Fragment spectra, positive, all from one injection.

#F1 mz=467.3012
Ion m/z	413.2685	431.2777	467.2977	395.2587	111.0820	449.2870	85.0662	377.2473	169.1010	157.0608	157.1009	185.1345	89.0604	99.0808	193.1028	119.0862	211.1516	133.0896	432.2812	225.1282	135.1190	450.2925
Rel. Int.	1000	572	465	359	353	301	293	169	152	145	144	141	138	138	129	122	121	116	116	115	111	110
Best ion formula, uncertain: C26H43O7+. Confidence 0.83. It comes off at 2.8 min.
Peak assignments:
- 85.0662 = C5H9O+
- 99.0808 = C6H11O+
- 119.0862 = C9H11+
- 157.1009 = C12H13+
- 169.1010 = C13H13+
- 193.1028 = C15H13+
- 225.1282 = C16H17O+
- 377.2473 = C26H33O2+ loss of H10O5
- 395.2587 = C26H35O3+ loss of H8O4
- 413.2685 = C26H37O4+ loss of 3 H2O
- 431.2777 = C26H39O5+ loss of 2 H2O
- 467.2977 = precursor

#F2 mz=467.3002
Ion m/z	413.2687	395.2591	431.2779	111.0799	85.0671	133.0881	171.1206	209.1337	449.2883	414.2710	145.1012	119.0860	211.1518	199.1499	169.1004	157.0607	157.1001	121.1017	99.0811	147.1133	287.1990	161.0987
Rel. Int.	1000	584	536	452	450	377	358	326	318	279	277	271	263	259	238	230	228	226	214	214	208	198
Best ion formula, uncertain: C26H43O7+. Confidence 0.84. It comes off at 2.8 min.
Peak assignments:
- 99.0811 = C6H11O+
- 111.0799 = C7H11O+
- 119.0860 = C9H11+
- 121.1017 = C9H13+
- 145.1012 = C11H13+
- 169.1004 = C13H13+
- 199.1499 = C15H19+
- 209.1337 = C16H17+
- 395.2591 = C26H35O3+ loss of H8O4
- 413.2687 = C26H37O4+ loss of 3 H2O
- 431.2779 = C26H39O5+ loss of 2 H2O
- 449.2883 = C26H41O6+ loss of H2O

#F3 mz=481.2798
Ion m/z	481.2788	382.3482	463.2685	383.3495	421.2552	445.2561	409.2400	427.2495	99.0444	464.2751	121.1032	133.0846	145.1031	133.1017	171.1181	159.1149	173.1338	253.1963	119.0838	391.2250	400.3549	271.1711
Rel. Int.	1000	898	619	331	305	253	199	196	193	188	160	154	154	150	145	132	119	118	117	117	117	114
Precursor loses H2O to 463.2685, 3 H2O to 427.2495. Fragments with one fitting formula: 173.1338 C13H17+, 171.1181 C13H15+, 133.1017 C10H13+. It comes off at 2.8 min.

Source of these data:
Species: Homo sapiens
Acquired on: maXis
Preparation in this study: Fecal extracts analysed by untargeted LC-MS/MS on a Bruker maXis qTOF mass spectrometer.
Run details: material: feces; plant types per week: fewer than 5; method: maXis qTOF LC-MS/MS
Study: Feature-Based Molecular Networking Workshop - American Gut subset with metadata for plant consumption
MassIVE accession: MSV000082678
